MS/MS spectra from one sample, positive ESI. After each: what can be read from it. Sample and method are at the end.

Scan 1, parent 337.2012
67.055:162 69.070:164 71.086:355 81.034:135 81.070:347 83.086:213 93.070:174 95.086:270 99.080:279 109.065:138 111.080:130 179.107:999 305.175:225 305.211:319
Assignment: Tentative composition C19H29O5+. Estimated probability 0.70. Eluted at 428 s.
Fragment ions: 67.055 = C5H7+; 69.070 = C5H9+; 71.086 = C5H11+; 81.034 = C5H5O+; 81.070 = C6H9+; 83.086 = C6H11+; 93.070 = C7H9+; 95.086 = C7H11+; 99.080 = C6H11O+; 109.065 = C7H9O+; 111.080 = C7H11O+; 179.107 = C11H15O2+; 305.175 = C18H25O4+ (CH4O lost)

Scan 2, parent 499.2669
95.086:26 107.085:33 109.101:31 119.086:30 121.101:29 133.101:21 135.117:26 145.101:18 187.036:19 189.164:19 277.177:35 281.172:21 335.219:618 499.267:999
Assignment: Likely formula C27H40O7 ([M+Na]+, ion C27H40NaO7+). Estimated probability 0.84. Eluted at 430 s.
Fragment ions: 95.086 = C7H11+; 107.085 = C8H11+; 109.101 = C8H13+; 119.086 = C9H11+; 277.177 = C15H26NaO3+; 335.219 = C18H32NaO4+; 499.267 = C27H40NaO7+ (precursor)

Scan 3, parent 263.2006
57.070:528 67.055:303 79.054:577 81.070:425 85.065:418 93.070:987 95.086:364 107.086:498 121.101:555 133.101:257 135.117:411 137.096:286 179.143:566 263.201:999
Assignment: A weak lead: FA 17:3;O, C17H28O3, [M+H-H2O]+. Estimated probability 0.55. Eluted at 430 s.
Fragment ions: 57.070 = C4H9+; 67.055 = C5H7+; 79.054 = C6H7+; 81.070 = C6H9+; 85.065 = C5H9O+; 93.070 = C7H9+; 95.086 = C7H11+; 107.086 = C8H11+; 137.096 = C9H13O+; 179.143 = C12H19O+ (C5H8O lost); 263.201 = C17H27O2+ (precursor)

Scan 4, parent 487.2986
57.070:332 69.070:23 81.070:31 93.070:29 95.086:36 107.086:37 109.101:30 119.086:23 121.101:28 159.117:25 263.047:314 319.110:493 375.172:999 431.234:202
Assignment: Tentative composition C29H44O4P+. Estimated probability 0.66. Eluted at 435 s.
Possible structures for C29H43O4P [M+H]+ (probability): CC(C)(C)c1cc2c(c(C(C)(C)C)c1)OP(=O)(O)Oc1c(cc(C(C)(C)C)cc1C(C)(C)C)C2: 0.30; COP1(=O)Oc2c(cc(C(C)(C)C)cc2C(C)(C)C)-c2cc(C(C)(C)C)cc(C(C)(C)C)c2O1: 0.05; CC(C)(C)c1ccc2c(C(C)(C)C)c1Cc1c(C(C)(C)C)ccc(c1C(C)(C)C)OP(=O)(O)O2: 0.04; CC(C)(C)c1cc(C(C)(C)C)c2cc1Cc1cc(c(C(C)(C)C)cc1C(C)(C)C)OP(=O)(O)O2: 0.04; something else: 0.57
Fragment ions: 57.070 = C4H9+; 263.047 = C13H12O4P+; 319.110 = C17H20O4P+; 375.172 = C21H28O4P+; 431.234 = C25H36O4P+ (C4H8 lost)

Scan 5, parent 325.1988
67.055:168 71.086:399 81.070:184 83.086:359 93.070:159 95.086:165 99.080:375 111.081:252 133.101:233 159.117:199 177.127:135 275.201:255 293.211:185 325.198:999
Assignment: Ranked ion formulas (unconfirmed): C16H30NaO5+, score 0.10. Fragments with one fitting formula: 159.117 C12H15+, 111.081 C7H11O+, 99.080 C6H11O+, 95.086 C7H11+, 93.070 C7H9+, 83.086 C6H11+, 81.070 C6H9+, 71.086 C5H11+, 67.055 C5H7+. Eluted at 436 s.

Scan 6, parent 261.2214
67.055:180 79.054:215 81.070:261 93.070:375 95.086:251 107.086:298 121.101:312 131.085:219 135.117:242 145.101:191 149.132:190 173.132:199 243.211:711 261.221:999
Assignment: A weak lead: FA 18:3, C18H30O2, [M+H-H2O]+. Estimated probability 0.54. Eluted at 438 s.
Fragment ions: 67.055 = C5H7+; 79.054 = C6H7+; 81.070 = C6H9+; 93.070 = C7H9+; 95.086 = C7H11+; 107.086 = C8H11+; 131.085 = C10H11+; 145.101 = C11H13+; 149.132 = C11H17+; 173.132 = C13H17+ (C5H12O lost); 243.211 = C18H27+ (H2O lost); 261.221 = C18H29O+ (precursor)

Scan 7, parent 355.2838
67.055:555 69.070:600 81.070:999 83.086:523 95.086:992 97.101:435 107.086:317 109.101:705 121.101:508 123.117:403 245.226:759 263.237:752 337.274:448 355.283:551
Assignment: Likely formula C21H38O4 ([M+H]+, ion C21H39O4+). Estimated probability 0.97. Eluted at 441 s.
Fragment ions: 67.055 = C5H7+; 69.070 = C5H9+; 81.070 = C6H9+; 83.086 = C6H11+; 95.086 = C7H11+; 97.101 = C7H13+; 107.086 = C8H11+; 109.101 = C8H13+; 123.117 = C9H15+; 245.226 = C18H29+; 263.237 = C18H31O+ (C3H8O3 lost); 337.274 = C21H37O3+ (H2O lost); 355.283 = C21H39O4+ (precursor)

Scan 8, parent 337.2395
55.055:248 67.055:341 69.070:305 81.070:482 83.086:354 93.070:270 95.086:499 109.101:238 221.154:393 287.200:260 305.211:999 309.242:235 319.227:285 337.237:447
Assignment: Tentative composition C20H33O4+. Estimated probability 0.80. Eluted at 442 s.
Fragment ions: 55.055 = C4H7+; 67.055 = C5H7+; 69.070 = C5H9+; 81.070 = C6H9+; 83.086 = C6H11+; 93.070 = C7H9+; 95.086 = C7H11+; 109.101 = C8H13+; 221.154 = C14H21O2+; 287.200 = C19H27O2+ (CH6O2 lost); 305.211 = C19H29O3+ (CH4O lost); 309.242 = C19H33O3+ (CO lost); 319.227 = C20H31O3+ (H2O lost); 337.237 = C20H33O4+ (precursor)

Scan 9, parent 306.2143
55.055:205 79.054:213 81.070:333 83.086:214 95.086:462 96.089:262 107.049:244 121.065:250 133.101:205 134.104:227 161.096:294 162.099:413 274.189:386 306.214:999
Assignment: Tentative composition C19H29O3+. The selected precursor is its M+1 isotope peak. Estimated probability 0.63. Eluted at 443 s.

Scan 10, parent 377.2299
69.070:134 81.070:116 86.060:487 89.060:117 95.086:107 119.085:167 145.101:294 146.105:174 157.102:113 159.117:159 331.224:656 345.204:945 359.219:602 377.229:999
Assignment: Likely formula C20H34O5 ([M+Na]+, ion C20H34NaO5+). Estimated probability 0.75. Eluted at 444 s.
Fragment ions: 69.070 = C5H9+; 81.070 = C6H9+; 95.086 = C7H11+; 119.085 = C9H11+; 145.101 = C11H13+; 157.102 = C12H13+; 159.117 = C12H15+; 331.224 = C19H32NaO3+ (CH2O2 lost); 345.204 = C19H30NaO4+ (CH4O lost); 359.219 = C20H32NaO4+ (H2O lost); 377.229 = C20H34NaO5+ (precursor)

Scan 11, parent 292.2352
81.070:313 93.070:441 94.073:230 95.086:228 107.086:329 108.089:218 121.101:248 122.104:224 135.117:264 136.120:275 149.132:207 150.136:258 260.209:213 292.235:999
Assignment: Composition C19H31O2+; not identified further. The selected precursor is its M+1 isotope peak. Estimated probability 0.98. Eluted at 445 s.

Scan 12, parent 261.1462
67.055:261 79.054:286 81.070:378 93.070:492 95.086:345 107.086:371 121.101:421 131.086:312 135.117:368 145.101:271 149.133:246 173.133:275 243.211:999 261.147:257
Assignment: Tentative composition C14H22NaO3+. Estimated probability 0.54. Eluted at 446 s.
Fragment ions: 67.055 = C5H7+; 79.054 = C6H7+; 81.070 = C6H9+; 93.070 = C7H9+; 95.086 = C7H11+; 107.086 = C8H11+; 131.086 = C10H11+; 145.101 = C11H13+; 149.133 = C11H17+; 173.133 = C13H17+ (CH5NaO3 lost); 261.147 = C14H22NaO3+ (precursor)

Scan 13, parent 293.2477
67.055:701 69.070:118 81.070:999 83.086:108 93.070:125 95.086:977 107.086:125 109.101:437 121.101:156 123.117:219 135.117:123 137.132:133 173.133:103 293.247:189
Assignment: A weak lead: FA 18:3 methyl ester, C19H32O2, [M+H]+. Estimated probability 0.59. Eluted at 448 s.
Fragment ions: 67.055 = C5H7+; 69.070 = C5H9+; 81.070 = C6H9+; 83.086 = C6H11+; 93.070 = C7H9+; 95.086 = C7H11+; 107.086 = C8H11+; 109.101 = C8H13+; 123.117 = C9H15+; 137.132 = C10H17+; 293.247 = C19H33O2+ (precursor)

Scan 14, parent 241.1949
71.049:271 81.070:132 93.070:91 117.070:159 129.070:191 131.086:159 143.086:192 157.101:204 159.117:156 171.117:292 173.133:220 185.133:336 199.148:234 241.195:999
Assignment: Tentative composition C18H25+. Estimated probability 0.80. Eluted at 451 s.
Fragment ions: 81.070 = C6H9+; 93.070 = C7H9+; 117.070 = C9H9+; 129.070 = C10H9+; 131.086 = C10H11+; 143.086 = C11H11+ (C7H14 lost); 157.101 = C12H13+ (C6H12 lost); 159.117 = C12H15+ (C6H10 lost); 171.117 = C13H15+ (C5H10 lost); 173.133 = C13H17+ (C5H8 lost); 185.133 = C14H17+ (C4H8 lost); 199.148 = C15H19+ (C3H6 lost); 241.195 = C18H25+ (precursor)

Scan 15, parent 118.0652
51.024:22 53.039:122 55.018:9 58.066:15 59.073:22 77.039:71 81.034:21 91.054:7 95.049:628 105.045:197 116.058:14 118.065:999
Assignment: Tentative composition C8H8N+. Eluted at 451 s.

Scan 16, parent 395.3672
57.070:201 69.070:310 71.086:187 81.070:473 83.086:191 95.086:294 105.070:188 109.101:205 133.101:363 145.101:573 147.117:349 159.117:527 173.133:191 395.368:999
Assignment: Likely formula C29H50O2 ([M+H-2H2O]+, ion C29H47+). Class: Steroids and steroid derivatives. Estimated probability 0.86. Eluted at 454 s.
Fragment ions: 57.070 = C4H9+; 69.070 = C5H9+; 71.086 = C5H11+; 81.070 = C6H9+; 83.086 = C6H11+; 95.086 = C7H11+; 105.070 = C8H9+; 109.101 = C8H13+; 145.101 = C11H13+; 159.117 = C12H15+; 173.133 = C13H17+; 395.368 = C29H47+ (precursor)

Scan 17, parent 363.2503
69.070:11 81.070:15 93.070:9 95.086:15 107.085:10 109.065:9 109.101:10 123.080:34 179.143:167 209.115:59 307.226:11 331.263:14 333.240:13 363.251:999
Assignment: Tentative composition C20H36NaO4+. Estimated probability 0.70. Eluted at 455 s.
Fragment ions: 69.070 = C5H9+; 81.070 = C6H9+; 93.070 = C7H9+; 95.086 = C7H11+; 107.085 = C8H11+; 109.065 = C7H9O+; 109.101 = C8H13+; 123.080 = C8H11O+; 179.143 = C12H19O+; 209.115 = C10H18NaO3+; 307.226 = C19H31O3+ (CH5NaO lost); 333.240 = C19H34NaO3+ (CH2O lost); 363.251 = C20H36NaO4+ (precursor)

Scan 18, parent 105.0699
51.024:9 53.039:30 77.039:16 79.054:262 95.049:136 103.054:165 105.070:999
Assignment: Composition C8H9+; not identified further. Eluted at 455 s.

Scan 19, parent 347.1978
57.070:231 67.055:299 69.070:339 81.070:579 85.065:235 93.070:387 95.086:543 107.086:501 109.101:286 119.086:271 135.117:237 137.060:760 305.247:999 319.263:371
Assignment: Fragments with one fitting formula: 137.060 C8H9O2+, 119.086 C9H11+, 109.101 C8H13+, 107.086 C8H11+, 95.086 C7H11+, 93.070 C7H9+, 85.065 C5H9O+, 81.070 C6H9+, 69.070 C5H9+, 67.055 C5H7+, 57.070 C4H9+. Eluted at 456 s.

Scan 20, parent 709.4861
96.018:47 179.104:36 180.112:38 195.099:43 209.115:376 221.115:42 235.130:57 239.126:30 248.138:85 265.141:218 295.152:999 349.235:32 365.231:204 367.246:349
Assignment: Ranked ion formulas (unconfirmed): C38H70NaO10+, score 0.19. Eluted at 458 s.

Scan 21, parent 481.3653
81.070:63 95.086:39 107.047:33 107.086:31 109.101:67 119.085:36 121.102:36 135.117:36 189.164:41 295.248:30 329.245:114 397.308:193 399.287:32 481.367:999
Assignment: Ranked ion formulas (unconfirmed): C30H50NaO3+, score 0.26. Fragments with one fitting formula: 119.085 C9H11+, 109.101 C8H13+, 107.086 C8H11+, 95.086 C7H11+, 81.070 C6H9+. Eluted at 462 s.

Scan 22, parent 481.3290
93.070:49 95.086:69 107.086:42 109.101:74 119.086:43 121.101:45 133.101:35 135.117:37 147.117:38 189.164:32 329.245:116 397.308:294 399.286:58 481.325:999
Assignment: Ranked ion formulas (unconfirmed): C29H46NaO4+, score 0.14. Fragments with one fitting formula: 119.086 C9H11+, 109.101 C8H13+, 107.086 C8H11+, 95.086 C7H11+, 93.070 C7H9+. Eluted at 463 s.

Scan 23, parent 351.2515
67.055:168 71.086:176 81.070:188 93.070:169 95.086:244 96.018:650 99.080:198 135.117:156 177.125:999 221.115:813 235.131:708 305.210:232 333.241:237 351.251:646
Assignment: Ranked ion formulas (unconfirmed): C19H36NaO4+, score 0.09. Precursor loses H2O to 333.241, C2H6O to 305.210. Fragments with one fitting formula: 99.080 C6H11O+, 95.086 C7H11+, 93.070 C7H9+, 81.070 C6H9+, 71.086 C5H11+, 67.055 C5H7+. Eluted at 466 s.

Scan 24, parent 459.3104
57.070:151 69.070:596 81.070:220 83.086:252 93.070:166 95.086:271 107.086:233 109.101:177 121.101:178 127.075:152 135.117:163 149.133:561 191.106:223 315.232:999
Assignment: [M+H]+ of C28H42O5; a weak lead is Chaxine B, CC(C)C(C)C=CC(C)C1CCC2C(=CC(=O)OC3(C)CCC(O)CC3=O)C(=O)CCC21C or something close to it. Estimated probability 0.51. Eluted at 467 s.
Possible structures for C28H42O5 [M+H]+ (probability): Chaxine B, CC(C)C(C)C=CC(C)C1CCC2C(=CC(=O)OC3(C)CCC(O)CC3=O)C(=O)CCC21C: 0.41; CC(C)C(C)C=CC(C)C1CCC2C(=CC(=O)OC3CCC(C)(O)C(=O)C3)C(=O)CCC21C: 0.16; something else: 0.43
Fragment ions: 57.070 = C4H9+; 69.070 = C5H9+; 81.070 = C6H9+; 83.086 = C6H11+; 93.070 = C7H9+; 95.086 = C7H11+; 107.086 = C8H11+; 109.101 = C8H13+; 127.075 = C7H11O2+; 149.133 = C11H17+; 191.106 = C12H15O2+; 315.232 = C21H31O2+

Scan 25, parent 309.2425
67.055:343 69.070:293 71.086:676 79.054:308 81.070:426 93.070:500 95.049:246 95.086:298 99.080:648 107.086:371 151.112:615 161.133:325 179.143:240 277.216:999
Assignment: Likely the lipid FA 18:3;O methyl ester (C19H32O3, [M+H]+). Estimated probability 0.75. Eluted at 468 s.
Fragment ions: 67.055 = C5H7+; 69.070 = C5H9+; 71.086 = C5H11+; 79.054 = C6H7+; 81.070 = C6H9+; 93.070 = C7H9+; 95.049 = C6H7O+; 95.086 = C7H11+; 99.080 = C6H11O+; 107.086 = C8H11+; 151.112 = C10H15O+; 161.133 = C12H17+; 179.143 = C12H19O+; 277.216 = C18H29O2+ (CH4O lost)

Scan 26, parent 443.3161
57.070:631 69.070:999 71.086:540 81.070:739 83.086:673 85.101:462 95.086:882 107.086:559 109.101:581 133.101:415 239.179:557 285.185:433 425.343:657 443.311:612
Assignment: Ranked ion formulas (unconfirmed): C28H43O4+, score 0.86. Assuming C28H43O4+: assigned ions: 285.185 C19H25O2+, 239.179 C18H23+, 109.101 C8H13+, 107.086 C8H11+, 95.086 C7H11+, 85.101 C6H13+, 83.086 C6H11+, 81.070 C6H9+, 71.086 C5H11+, 69.070 C5H9+, 57.070 C4H9+. Eluted at 469 s.

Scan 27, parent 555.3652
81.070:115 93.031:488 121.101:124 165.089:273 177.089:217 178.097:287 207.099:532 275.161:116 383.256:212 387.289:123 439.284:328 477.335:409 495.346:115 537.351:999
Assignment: Fragments with one fitting formula: 81.070 C6H9+. Eluted at 476 s.

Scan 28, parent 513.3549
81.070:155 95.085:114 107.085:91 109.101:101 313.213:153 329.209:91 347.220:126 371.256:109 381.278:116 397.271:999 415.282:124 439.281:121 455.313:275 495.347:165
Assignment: Likely formula C30H50O5 ([M+Na]+, ion C30H50NaO5+). Estimated probability 0.82. Eluted at 477 s.
Fragment ions: 81.070 = C6H9+; 95.085 = C7H11+; 107.085 = C8H11+; 109.101 = C8H13+; 313.213 = C19H30NaO2+; 329.209 = C19H30NaO3+; 347.220 = C19H32NaO4+; 371.256 = C22H36NaO3+; 381.278 = C24H38NaO2+; 397.271 = C24H38NaO3+; 415.282 = C24H40NaO4+ (C6H10O lost); 439.281 = C26H40NaO4+ (C4H10O lost); 455.313 = C27H44NaO4+ (C3H6O lost)

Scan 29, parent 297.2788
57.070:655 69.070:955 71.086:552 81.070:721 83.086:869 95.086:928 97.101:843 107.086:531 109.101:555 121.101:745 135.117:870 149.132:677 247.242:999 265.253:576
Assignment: A weak lead: FA 18:1 methyl ester, C19H36O2, [M+H]+. Estimated probability 0.65. Eluted at 477 s.
Fragment ions: 57.070 = C4H9+; 69.070 = C5H9+; 71.086 = C5H11+; 81.070 = C6H9+; 83.086 = C6H11+; 95.086 = C7H11+; 97.101 = C7H13+; 107.086 = C8H11+; 109.101 = C8H13+; 149.132 = C11H17+; 247.242 = C18H31+ (CH6O2 lost); 265.253 = C18H33O+ (CH4O lost)

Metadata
Source given for the study: environmental samples
Instrument: Q Exactive
This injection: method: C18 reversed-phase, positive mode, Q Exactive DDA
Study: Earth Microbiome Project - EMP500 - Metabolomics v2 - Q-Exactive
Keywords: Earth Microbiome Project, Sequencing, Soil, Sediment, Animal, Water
